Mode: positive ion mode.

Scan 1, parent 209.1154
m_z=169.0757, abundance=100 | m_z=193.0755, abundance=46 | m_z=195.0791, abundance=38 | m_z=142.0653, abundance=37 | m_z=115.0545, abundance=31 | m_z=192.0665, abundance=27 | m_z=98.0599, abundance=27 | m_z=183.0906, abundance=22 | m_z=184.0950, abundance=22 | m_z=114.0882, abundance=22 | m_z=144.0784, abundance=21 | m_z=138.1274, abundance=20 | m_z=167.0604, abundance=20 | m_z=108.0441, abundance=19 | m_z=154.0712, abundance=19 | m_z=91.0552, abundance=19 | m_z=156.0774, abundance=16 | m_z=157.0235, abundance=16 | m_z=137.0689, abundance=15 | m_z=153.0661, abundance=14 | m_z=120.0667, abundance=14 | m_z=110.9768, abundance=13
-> No confident match or formula. tR 4.6 min.

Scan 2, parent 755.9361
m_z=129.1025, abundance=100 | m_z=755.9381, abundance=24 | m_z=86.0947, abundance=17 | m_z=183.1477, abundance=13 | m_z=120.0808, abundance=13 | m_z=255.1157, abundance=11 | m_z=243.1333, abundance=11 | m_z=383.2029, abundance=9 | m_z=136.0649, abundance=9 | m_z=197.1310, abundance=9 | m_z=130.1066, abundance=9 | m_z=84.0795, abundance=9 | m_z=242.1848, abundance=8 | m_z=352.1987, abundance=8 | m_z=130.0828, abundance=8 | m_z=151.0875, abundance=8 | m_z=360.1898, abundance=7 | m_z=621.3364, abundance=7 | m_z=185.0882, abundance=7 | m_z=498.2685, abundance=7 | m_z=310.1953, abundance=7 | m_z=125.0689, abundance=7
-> Small ions: 129.1025 C6H13N2O+, 120.0808 C8H10N+. tR 4.3 min.

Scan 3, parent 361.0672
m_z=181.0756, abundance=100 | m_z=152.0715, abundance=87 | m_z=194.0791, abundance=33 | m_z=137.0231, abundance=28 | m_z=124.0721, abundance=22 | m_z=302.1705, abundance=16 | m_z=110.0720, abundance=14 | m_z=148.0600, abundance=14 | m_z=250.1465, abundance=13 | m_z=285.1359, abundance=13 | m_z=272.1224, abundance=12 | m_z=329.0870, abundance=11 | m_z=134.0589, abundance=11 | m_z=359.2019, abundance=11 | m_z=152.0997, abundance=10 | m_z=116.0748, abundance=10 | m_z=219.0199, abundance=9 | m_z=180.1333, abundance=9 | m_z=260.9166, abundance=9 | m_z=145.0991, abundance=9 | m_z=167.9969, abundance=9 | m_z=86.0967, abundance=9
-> Small ions: 86.0967 C5H12N+. tR 4.6 min.

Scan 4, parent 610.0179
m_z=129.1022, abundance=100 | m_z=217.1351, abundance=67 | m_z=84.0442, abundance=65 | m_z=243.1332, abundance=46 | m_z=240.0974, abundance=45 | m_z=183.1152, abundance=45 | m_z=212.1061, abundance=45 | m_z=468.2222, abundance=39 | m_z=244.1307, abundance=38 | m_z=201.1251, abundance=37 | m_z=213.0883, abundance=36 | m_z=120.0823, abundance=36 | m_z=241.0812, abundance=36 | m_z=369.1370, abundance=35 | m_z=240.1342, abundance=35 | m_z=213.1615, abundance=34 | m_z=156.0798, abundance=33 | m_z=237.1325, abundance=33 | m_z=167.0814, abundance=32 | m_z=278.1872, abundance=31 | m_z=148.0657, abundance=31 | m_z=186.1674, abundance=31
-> Small ions: 156.0798 C11H10N+, 84.0442 C4H6NO+. Possible markers: 84.0442 (glutamate or glutamine fragment). tR 4.7 min.

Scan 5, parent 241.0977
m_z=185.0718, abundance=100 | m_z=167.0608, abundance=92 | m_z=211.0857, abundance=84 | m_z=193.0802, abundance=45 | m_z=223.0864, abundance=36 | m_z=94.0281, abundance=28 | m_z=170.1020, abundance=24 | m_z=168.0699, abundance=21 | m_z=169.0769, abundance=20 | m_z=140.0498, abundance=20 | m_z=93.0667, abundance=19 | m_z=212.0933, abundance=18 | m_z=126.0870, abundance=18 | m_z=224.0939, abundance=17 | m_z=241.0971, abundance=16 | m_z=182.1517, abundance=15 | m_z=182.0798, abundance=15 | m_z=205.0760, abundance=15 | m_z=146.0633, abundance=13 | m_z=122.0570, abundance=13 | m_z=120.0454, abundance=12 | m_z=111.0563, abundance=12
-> Ion formula probably C14H13N2O2+. Estimated probability 0.68. tR 4.2 min.
Chance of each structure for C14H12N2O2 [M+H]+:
CCOC(=O)c1cc2c(cn1)[nH]c1ccccc12 (47%)
something else (53%)
Peaks:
m/z 94.0281 C5H4NO+ loss of C9H9NO
m/z 140.0498 C10H6N+ loss of C4H7NO2
m/z 167.0608 C11H7N2+ loss of C3H6O2
m/z 185.0718 C11H9N2O+ loss of C3H4O
m/z 205.0760 C14H9N2+ loss of 2 H2O
m/z 211.0857 C13H11N2O+ loss of CH2O
m/z 212.0933 C13H12N2O+•
m/z 223.0864 C14H11N2O+ loss of H2O
m/z 224.0939 C14H12N2O+•
m/z 241.0971 precursor

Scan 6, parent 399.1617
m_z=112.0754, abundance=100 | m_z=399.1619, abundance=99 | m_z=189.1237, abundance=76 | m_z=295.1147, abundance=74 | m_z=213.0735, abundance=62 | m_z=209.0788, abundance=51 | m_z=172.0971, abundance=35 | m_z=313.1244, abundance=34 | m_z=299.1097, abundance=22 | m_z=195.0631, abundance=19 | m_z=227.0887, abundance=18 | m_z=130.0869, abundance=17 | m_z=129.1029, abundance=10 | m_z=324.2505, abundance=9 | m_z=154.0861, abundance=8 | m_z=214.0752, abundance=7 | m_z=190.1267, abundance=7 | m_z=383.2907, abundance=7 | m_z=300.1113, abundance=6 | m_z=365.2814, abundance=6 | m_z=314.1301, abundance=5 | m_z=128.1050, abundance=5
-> Likely formula C17H28O9 ([M+Na]+, ion C17H28NaO9+). Likely class: Carboxylic acids and derivatives. Estimated probability 0.99. tR 4.4 min.
Chance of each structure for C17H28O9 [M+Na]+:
COC(=O)CC(C)OC(=O)CC(C)OC(=O)CC(C)OC(=O)CC(C)O (in silico) (17%)
something else (83%)
Peaks:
m/z 189.1237 C11H18NaO+
m/z 195.0631 C8H12NaO4+
m/z 209.0788 C9H14NaO4+ loss of C8H14O5
m/z 213.0735 C8H14NaO5+ loss of C9H14O4
m/z 227.0887 C9H16NaO5+ loss of C8H12O4
m/z 295.1147 C13H20NaO6+ loss of C4H8O3
m/z 299.1097 C12H20NaO7+ loss of C5H8O2
m/z 313.1244 C13H22NaO7+ loss of C4H6O2
m/z 399.1619 precursor

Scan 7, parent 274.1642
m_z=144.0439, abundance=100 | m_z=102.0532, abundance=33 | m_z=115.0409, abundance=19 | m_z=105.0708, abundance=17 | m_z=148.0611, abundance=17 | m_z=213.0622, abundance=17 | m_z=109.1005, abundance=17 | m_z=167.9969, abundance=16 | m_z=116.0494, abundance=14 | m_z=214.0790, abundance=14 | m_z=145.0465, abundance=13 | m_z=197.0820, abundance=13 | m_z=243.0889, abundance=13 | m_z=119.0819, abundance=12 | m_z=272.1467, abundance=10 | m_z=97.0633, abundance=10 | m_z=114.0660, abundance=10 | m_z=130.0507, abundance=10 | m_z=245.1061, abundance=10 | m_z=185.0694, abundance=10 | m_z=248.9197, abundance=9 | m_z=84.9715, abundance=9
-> Small ions: 130.0507 C5H8NO3+, 116.0494 C8H6N+, 109.1005 C8H13+. tR 4.3 min.

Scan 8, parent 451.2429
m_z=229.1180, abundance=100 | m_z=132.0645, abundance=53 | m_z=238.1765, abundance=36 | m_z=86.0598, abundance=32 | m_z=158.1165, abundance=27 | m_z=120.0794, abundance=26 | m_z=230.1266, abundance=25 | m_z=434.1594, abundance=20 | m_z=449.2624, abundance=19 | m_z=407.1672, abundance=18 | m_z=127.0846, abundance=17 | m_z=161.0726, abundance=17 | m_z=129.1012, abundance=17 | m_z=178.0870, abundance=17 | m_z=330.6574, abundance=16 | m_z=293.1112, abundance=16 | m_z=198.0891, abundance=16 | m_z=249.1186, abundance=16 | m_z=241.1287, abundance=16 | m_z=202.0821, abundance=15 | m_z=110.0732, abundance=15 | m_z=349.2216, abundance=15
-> Small ions: 132.0645 C5H10NO3+, 86.0598 C4H8NO+. tR 4.3 min.

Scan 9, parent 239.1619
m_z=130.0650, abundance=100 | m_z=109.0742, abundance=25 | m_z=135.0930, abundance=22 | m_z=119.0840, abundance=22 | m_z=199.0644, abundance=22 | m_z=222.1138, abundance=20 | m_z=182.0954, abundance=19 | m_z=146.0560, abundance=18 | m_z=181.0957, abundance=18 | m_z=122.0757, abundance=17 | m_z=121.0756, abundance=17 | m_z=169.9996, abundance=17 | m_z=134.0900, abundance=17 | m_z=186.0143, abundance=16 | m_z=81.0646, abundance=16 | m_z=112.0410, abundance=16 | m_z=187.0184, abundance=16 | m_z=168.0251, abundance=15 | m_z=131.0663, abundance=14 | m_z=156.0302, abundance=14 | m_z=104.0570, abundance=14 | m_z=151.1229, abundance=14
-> Not annotated. tR 4.7 min.

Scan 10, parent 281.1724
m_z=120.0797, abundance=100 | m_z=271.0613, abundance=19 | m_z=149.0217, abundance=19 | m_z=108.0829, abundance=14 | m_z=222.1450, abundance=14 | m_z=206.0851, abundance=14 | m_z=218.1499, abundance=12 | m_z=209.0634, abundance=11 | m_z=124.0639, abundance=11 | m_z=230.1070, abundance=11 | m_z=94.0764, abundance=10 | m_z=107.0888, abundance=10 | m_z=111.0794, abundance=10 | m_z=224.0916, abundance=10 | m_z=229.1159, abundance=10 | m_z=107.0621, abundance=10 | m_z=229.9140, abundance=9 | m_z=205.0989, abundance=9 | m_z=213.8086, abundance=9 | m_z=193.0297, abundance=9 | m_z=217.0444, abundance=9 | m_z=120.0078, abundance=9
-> Unknown. tR 4.5 min.

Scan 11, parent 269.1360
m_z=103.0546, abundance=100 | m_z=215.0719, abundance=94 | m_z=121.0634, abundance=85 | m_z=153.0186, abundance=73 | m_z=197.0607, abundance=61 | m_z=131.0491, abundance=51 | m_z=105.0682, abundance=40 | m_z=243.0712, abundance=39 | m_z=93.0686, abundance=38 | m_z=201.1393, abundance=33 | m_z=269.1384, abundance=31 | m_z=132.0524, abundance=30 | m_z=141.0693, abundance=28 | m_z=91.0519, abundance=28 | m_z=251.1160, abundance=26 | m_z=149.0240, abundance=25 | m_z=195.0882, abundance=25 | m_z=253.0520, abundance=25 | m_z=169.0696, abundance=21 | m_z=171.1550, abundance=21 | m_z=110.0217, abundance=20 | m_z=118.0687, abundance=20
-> Small ions: 141.0693 C11H9+, 103.0546 C8H7+. tR 4.6 min.

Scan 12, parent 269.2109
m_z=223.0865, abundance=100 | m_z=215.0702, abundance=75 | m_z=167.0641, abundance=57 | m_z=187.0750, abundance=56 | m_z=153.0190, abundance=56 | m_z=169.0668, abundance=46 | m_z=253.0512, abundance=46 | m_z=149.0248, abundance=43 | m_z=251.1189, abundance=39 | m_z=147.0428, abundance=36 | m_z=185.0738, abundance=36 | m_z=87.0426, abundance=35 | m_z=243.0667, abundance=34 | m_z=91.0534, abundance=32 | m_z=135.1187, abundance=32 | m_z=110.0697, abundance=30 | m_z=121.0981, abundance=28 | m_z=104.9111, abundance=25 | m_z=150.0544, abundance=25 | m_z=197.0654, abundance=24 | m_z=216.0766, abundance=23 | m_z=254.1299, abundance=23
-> Unassigned. tR 4.5 min.

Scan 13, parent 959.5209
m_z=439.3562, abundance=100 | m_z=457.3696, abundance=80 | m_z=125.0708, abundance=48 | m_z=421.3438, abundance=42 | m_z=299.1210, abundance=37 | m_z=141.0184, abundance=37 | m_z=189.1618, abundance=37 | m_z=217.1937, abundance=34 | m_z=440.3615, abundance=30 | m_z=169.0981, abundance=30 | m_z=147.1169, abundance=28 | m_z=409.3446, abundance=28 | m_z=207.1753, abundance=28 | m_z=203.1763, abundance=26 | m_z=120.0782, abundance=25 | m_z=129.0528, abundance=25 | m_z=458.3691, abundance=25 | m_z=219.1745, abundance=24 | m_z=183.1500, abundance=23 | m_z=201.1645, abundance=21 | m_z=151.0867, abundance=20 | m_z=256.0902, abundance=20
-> The ion is C48H79O19+. tR 4.5 min.

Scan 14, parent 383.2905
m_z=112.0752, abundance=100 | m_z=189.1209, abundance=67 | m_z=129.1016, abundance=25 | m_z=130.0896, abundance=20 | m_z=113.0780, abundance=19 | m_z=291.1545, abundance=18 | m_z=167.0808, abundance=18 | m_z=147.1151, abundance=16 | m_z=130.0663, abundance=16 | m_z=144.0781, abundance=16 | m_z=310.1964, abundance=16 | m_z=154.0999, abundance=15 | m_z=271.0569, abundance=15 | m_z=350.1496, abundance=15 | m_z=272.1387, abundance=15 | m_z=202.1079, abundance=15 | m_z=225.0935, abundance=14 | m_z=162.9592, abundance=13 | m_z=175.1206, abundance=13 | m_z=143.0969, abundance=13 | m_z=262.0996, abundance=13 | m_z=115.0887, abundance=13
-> Ion formula probably C21H39N2O4+. Much of the strong signal is not assigned to this ion. tR 4.4 min.

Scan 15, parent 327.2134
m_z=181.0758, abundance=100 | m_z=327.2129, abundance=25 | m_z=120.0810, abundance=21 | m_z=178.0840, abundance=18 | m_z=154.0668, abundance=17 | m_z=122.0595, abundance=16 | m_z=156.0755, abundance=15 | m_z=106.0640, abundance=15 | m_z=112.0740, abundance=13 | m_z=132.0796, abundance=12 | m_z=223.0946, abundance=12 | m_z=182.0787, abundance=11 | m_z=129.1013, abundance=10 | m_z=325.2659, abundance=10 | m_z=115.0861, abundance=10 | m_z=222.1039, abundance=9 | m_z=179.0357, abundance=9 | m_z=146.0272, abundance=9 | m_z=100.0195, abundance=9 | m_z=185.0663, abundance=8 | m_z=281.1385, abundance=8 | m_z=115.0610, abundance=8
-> Small ions: 120.0810 C8H10N+, 115.0861 C5H11N2O+. Possible markers: 120.0810 (phenylalanine immonium). tR 4.5 min.

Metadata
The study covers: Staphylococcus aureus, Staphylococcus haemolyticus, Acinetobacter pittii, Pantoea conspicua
Mass spectrometer: maXis
Sample: method: C18 reversed phase, positive mode, maXis Impact; material: bacterial isolate extract; extract: 50% methanol
Dataset: Metabolome vs Metagenome Project
Tags: Bacteria, ISS
